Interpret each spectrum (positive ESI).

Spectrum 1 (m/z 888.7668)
picco 853.728: 100 [C55H97O6+ (H2O + NH3 lost)]
picco 888.766: 33 [precursor]
picco 597.484: 14
picco 575.503: 11 [C37H67O4+]
picco 573.485: 7 [C37H65O4+]
picco 835.717: 5 [C55H95O5+ (2 H2O + NH3 lost)]
picco 261.221: 3
picco 599.494: 2
picco 571.482: 2
picco 523.449: 2
picco 870.742: 2
picco 577.522: 2
picco 313.271: 1
picco 337.274: 1
picco 571.460: 1
ID: C55H102NO7+; most likely C55H98O7 as [M+NH4]+. No structure assigned. Likely class: Glycerolipids. Retention time: 546 s.

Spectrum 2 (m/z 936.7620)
picco 901.729: 100 [C59H97O6+ (H2O + NH3 lost)]
picco 575.506: 63 [C37H67O4+]
picco 601.517: 22 [C39H69O4+]
picco 645.473: 17 [C39H65O7+]
picco 615.495: 12 [C39H67O5+]
picco 599.512: 11
picco 639.508: 10
picco 623.503: 9 [C41H67O4+]
picco 309.219: 7
picco 575.529: 7
picco 492.258: 6
picco 918.642: 6
picco 285.231: 6
picco 621.476: 5
picco 901.788: 5
picco 599.493: 5
picco 283.203: 4
picco 772.704: 4
picco 621.503: 4
picco 619.472: 4
picco 619.492: 4
picco 919.772: 3
picco 920.350: 3
picco 619.518: 2
picco 601.538: 2
picco 199.150: 2
picco 291.215: 2
picco 257.229: 2
picco 919.723: 1
ID: Tentative composition C59H102NO7+. Retention time: 546 s.

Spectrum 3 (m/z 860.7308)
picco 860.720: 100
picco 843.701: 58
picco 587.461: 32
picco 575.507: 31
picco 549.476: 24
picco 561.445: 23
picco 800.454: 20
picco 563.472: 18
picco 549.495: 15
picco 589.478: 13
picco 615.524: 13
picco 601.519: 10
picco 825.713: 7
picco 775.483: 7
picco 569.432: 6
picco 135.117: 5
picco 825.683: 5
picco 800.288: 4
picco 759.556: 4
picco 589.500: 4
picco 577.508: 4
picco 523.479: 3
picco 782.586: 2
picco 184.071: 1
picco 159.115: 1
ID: Composition C53H98NO7+; not identified further. This scan alone may not settle the call. Retention time: 548 s.

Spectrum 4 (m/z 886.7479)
picco 886.737: 100
picco 869.716: 61
picco 589.480: 55 [C37H65O5+]
picco 613.484: 36 [C39H65O5+]
picco 599.505: 31 [C39H67O4+]
picco 851.698: 25
picco 575.483: 21
picco 869.755: 20
picco 587.465: 18 [C37H63O5+]
picco 591.503: 15 [C37H67O5+]
picco 277.207: 8
picco 313.264: 6
picco 617.511: 5 [C39H69O5+]
picco 575.522: 5 [C34H71O6+]
picco 615.504: 4
picco 869.677: 4
picco 821.510: 4
picco 179.140: 4
picco 285.221: 4 [C20H29O+]
picco 623.507: 3
picco 615.480: 3
picco 565.479: 3
picco 549.478: 3
picco 549.498: 3
picco 277.225: 2
picco 551.506: 2
ID: Composition C55H100NO7+; not identified further. Likely class: Glycerolipids. Retention time: 550 s.

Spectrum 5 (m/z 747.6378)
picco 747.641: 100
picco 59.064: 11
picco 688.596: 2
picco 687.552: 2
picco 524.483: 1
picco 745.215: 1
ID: Tentative composition C42H88N2O6P+. This scan alone may not settle the call. Retention time: 558 s.

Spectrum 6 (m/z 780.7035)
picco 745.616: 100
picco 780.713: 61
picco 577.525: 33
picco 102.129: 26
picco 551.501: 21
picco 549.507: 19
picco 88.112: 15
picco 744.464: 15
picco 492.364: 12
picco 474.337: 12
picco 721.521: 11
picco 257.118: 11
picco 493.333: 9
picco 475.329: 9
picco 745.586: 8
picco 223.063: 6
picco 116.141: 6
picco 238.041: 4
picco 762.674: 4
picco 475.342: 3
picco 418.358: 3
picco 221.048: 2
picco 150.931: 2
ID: Composition C48H94NO6+; not identified further. This scan alone may not settle the call. Retention time: 559 s.

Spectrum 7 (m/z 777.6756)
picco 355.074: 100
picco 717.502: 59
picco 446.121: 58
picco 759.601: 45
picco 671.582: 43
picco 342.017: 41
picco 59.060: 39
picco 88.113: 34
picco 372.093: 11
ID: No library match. Formula: undetermined. Small ions: 88.113 C5H14N+, 59.060 C2H7N2+. Retention time: 560 s.

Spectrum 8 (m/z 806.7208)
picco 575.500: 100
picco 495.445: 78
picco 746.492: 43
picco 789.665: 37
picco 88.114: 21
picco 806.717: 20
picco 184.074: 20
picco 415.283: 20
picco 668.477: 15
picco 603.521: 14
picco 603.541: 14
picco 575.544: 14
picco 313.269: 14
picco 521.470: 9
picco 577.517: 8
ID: Composition C50H96NO6+; not identified further. Retention time: 560 s.

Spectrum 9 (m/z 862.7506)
picco 862.749: 100 [precursor]
picco 589.474: 48 [C36H63NO5+•]
picco 565.482: 24 [C35H65O5+]
picco 563.478: 23
picco 845.714: 20
picco 575.495: 18 [C36H65NO4+•]
picco 549.471: 17 [C31H65O7+]
picco 617.520: 13
picco 827.716: 12 [C53H95O6+ (H2O + NH3 lost)]
picco 577.508: 12
picco 547.479: 12
picco 563.457: 11 [C34H61NO5+•]
picco 577.526: 7
picco 551.502: 7 [C35H67O4+]
picco 575.524: 6 [C34H71O6+]
picco 591.507: 5
picco 517.435: 5
picco 543.458: 4
picco 845.752: 4
picco 543.435: 4
picco 569.445: 3 [C33H61O7+]
picco 621.463: 3
picco 575.473: 3
picco 565.455: 3
picco 597.495: 2
picco 802.479: 1
picco 535.458: 1
picco 121.097: 1
ID: Tentative composition C53H100NO7+. Retention time: 561 s.

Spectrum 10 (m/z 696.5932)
picco 369.352: 100 [C27H45+]
picco 581.537: 15
picco 661.607: 12
picco 661.625: 6
picco 579.519: 6
picco 245.221: 5
picco 215.180: 2
picco 175.149: 2
picco 147.112: 2
picco 370.353: 2
picco 293.209: 1
ID: Tentative composition C45H78NO4+. Retention time: 562 s.

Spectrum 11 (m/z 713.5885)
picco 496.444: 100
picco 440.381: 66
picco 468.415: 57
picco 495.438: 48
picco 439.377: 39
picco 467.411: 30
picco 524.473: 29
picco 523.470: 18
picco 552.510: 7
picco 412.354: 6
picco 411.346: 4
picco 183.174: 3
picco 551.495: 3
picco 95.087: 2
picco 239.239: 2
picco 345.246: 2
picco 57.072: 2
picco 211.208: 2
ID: Tentative composition C47H78NaO3+. This ion alone may not settle the call. Much of the strong signal is not assigned to this ion. Retention time: 570 s.

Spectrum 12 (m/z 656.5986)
picco 369.352: 100 [C27H45+]
picco 439.380: 15 [C30H49NO+•]
picco 591.362: 12
picco 271.226: 8 [C16H31O3+]
picco 217.186: 7
picco 639.562: 7
picco 639.579: 5
picco 252.986: 4
picco 309.047: 3
picco 355.097: 3
picco 325.044: 3
picco 369.379: 3
picco 281.008: 3
picco 609.372: 3
picco 203.168: 2
picco 309.034: 2
picco 243.210: 2
picco 207.210: 2
picco 639.411: 1
picco 327.047: 1
ID: C43H78NO3+; most likely C43H74O3 as [M+NH4]+. No structure assigned. Retention time: 575 s.

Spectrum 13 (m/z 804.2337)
picco 371.108: 100 [C27H15O2+]
picco 281.053: 91 [C12H11NO7+•]
picco 804.244: 79 [precursor]
picco 341.020: 56 [C6H13O16+]
picco 355.074: 34
picco 543.441: 32
picco 505.425: 31
picco 518.430: 24
picco 223.060: 21 [C11H11O5+]
picco 371.087: 20
picco 413.258: 19 [C25H35NO4+•]
picco 414.261: 14
picco 297.075: 12 [C17H13O5+]
picco 578.523: 8
picco 541.562: 8
ID: Tentative composition C37H42NO19+. This scan alone may not settle the call. Retention time: 576 s.

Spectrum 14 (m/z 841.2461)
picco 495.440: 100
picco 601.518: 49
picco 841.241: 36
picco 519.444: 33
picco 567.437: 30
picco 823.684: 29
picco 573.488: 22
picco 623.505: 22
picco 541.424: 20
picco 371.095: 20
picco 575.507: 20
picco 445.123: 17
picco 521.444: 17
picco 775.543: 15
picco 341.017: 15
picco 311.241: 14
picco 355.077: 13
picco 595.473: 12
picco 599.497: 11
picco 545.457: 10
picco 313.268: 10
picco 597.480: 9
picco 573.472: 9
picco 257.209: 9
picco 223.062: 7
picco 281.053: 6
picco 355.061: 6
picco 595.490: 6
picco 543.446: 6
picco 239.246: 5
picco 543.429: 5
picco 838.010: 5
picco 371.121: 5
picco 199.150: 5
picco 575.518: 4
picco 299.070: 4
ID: Likely siloxane background ion. This scan alone may not settle the call. Retention time: 586 s.

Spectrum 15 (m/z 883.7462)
picco 597.512: 100 [C36H69O6+]
picco 798.664: 96 [C50H88NO6+ (C5H11N lost)]
picco 430.091: 28
picco 573.488: 24
picco 359.063: 19
picco 357.079: 19
picco 798.676: 19 [C54H88NO3+ (CH11NO3 lost)]
picco 624.506: 17 [C36H68N2O6+•]
picco 552.520: 16
picco 59.069: 8
picco 59.061: 5 [C2H7N2+]
ID: Tentative composition C55H99N2O6+. This ion alone may not settle the call. Retention time: 591 s.

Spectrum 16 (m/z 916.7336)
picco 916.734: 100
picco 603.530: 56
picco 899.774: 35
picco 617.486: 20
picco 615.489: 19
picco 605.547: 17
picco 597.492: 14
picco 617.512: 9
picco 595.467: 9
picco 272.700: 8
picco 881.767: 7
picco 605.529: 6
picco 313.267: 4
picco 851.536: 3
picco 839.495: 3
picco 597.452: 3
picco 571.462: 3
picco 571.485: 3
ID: Composition C59H98NO6+; not identified further. This scan alone may not settle the call. Retention time: 592 s.

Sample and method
Run type: pooled QC
Study: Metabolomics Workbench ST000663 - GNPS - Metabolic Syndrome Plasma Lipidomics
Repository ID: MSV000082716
